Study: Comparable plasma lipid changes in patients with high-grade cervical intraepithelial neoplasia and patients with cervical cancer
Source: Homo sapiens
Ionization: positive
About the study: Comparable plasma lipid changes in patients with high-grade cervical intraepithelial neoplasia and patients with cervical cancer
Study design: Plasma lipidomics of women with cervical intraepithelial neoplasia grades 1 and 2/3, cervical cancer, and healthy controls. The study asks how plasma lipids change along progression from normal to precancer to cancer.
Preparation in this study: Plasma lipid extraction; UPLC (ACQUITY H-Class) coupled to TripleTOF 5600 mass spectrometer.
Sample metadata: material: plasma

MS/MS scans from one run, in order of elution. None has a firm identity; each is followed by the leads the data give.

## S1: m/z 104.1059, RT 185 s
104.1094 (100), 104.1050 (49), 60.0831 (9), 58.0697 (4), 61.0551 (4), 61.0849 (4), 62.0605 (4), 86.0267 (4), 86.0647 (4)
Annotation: Tentative composition C5H14NO+.

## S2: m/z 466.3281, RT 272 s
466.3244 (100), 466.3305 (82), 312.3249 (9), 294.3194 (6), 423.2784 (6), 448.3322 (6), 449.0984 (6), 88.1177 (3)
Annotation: Tentative composition C23H49NO6P+.

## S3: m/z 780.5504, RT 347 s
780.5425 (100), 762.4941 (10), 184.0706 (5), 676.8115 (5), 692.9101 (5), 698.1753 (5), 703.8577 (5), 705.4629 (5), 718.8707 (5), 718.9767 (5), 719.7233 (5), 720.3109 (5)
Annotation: Tentative composition C44H79NO8P+.

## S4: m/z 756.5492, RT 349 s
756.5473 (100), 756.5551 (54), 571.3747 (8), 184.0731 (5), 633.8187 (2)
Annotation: Probably PC 34:3, C42H78NO8P, as [M+H]+. Confidence 0.81.
Peak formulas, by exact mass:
m/z 184.0731 C5H15NO4P+
m/z 571.3747 C31H56O7P+
m/z 756.5473 precursor
m/z 756.5551 precursor

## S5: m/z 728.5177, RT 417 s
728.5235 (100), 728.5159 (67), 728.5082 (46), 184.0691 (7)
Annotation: Tentative composition C40H75NO8P+. A better scan would help confirm this.

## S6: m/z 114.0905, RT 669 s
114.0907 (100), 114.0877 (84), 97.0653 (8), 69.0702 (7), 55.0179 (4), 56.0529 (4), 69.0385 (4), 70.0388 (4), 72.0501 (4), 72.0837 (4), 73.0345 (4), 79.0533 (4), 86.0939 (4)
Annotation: Tentative composition C6H12NO+.

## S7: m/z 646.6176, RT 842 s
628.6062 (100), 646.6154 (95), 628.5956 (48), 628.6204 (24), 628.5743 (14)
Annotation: Reads as inorganic or metal-containing ion. Confidence 0.65.

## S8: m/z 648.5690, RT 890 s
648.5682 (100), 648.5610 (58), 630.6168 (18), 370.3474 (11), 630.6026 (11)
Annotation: Reads as inorganic or metal-containing ion. Confidence 0.65.

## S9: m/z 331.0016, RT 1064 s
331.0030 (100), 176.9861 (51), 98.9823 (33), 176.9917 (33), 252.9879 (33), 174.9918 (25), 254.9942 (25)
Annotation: Reads as inorganic or metal-containing ion. Confidence 0.65.

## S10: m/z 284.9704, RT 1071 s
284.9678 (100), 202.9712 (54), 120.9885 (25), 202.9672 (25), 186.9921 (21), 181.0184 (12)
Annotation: Reads as inorganic or metal-containing ion. Confidence 0.65.
